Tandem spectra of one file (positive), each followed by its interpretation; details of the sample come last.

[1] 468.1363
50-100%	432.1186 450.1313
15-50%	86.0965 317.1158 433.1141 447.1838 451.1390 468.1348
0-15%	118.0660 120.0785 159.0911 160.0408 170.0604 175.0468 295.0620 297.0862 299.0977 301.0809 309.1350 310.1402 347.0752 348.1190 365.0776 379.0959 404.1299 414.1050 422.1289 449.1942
Fragments with one fitting formula: 159.0911 C10H11N2+, 86.0965 C5H12N+. Possible markers: 86.0965 (leucine or isoleucine immonium). RT = 220 s

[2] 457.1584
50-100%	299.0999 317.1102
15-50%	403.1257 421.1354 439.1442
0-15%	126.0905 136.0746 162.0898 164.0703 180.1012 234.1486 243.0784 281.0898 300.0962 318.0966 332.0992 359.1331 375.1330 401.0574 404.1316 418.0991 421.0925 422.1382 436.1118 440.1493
Best ion formula, uncertain: C23H25N2O8+. RT = 228 s.
Annotated peaks: 403.1257: C20H21NO8+•; 317.1102: C13H19NO8+•; 299.0999: C13H17NO7+•; 180.1012: C10H14NO2+

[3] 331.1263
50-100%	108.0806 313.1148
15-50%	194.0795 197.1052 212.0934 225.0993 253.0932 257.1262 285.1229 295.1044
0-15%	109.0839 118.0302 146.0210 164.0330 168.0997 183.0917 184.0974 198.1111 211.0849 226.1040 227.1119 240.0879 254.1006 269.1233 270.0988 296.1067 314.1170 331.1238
Best ion formula, uncertain: C17H19N2O5+. The call may need more than this one scan. RT = 222 s

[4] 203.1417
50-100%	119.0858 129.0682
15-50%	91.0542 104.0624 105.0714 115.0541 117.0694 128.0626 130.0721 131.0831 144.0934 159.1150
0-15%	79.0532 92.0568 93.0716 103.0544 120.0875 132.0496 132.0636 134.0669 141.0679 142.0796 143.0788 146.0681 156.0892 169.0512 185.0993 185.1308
Best ion formula, uncertain: C14H19O+. The call may need more than this one scan. RT = 219 s.
Annotated peaks: 144.0934: C11H12+•; 128.0626: C10H8+•; 119.0858: C9H11+; 117.0694: C9H9+; 115.0541: C9H7+; 104.0624: C8H8+•; 103.0544: C8H7+; 91.0542: C7H7+; 79.0532: C6H7+

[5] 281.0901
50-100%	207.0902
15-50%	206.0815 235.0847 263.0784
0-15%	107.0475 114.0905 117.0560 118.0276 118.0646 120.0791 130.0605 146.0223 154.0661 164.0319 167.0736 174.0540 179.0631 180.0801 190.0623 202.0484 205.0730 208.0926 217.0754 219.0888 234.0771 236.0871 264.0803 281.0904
C16H13N2O3+; most likely C16H12N2O3 as [M+H]+. No structure assigned. A better scan would help confirm this. RT = 228 s.
Annotated peaks: 281.0904: precursor; 207.0902: C14H11N2+; 180.0801: C13H10N+; 118.0646: C8H8N+; 118.0276: C7H4NO+
Ranked candidates for C16H12N2O3 [M+H]+: O=C(O)c1ccc2n(c1=O)CCc1c-2[nH]c2ccccc12, p=0.07; 2-hydroxy-5-(1H-indol-3-ylmethylideneamino)benzoic acid, O=C(O)c1cc(N=Cc2c[nH]c3ccccc23)ccc1O, p=0.05; O=C1c2cc(O)c(O)cc2N=CC2Cc3ccccc3N12, p=0.04; other, p=0.84

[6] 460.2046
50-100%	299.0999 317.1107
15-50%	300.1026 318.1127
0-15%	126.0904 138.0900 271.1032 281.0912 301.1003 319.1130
Best ion formula, uncertain: C23H30N3O7+. RT = 220 s

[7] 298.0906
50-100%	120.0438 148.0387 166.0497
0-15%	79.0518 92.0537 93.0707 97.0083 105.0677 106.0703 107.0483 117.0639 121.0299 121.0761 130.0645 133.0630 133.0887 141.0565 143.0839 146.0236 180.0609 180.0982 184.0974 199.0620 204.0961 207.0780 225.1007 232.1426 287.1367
Best ion formula, uncertain: C13H16NO7+. RT = 230 s.
Annotated peaks: 166.0497: C8H8NO3+; 148.0387: C8H6NO2+; 130.0645: C9H8N+; 120.0438: C7H6NO+; 107.0483: C7H7O+

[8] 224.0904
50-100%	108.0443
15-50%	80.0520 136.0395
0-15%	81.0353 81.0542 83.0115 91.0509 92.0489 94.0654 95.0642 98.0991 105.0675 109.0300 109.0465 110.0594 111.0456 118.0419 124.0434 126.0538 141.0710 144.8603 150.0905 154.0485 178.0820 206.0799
Best ion formula, uncertain: C11H14NO4+. The call may need more than this one scan. RT = 230 s.
Annotated peaks: 206.0799: C11H12NO3+; 150.0905: C9H12NO+; 136.0395: C7H6NO2+; 110.0594: C6H8NO+; 108.0443: C6H6NO+; 92.0489: C6H6N+
Ranked candidates for C11H13NO4 [M+H]+: 5-(butanoylamino)-2-hydroxybenzoic acid, CCCC(=O)Nc1ccc(O)c(C(=O)O)c1, p=0.30; 2-hydroxy-5-(2-methylpropanoylamino)benzoic acid, CC(C)C(=O)Nc1ccc(O)c(C(=O)O)c1, p=0.04; other, p=0.66

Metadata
The study covers: Homo sapiens, Bacteria
MS platform: Orbitrap Fusion
Preparation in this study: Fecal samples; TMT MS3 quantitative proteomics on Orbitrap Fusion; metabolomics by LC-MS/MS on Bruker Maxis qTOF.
Title: UC Severity Multiomics MSV000082094
Repository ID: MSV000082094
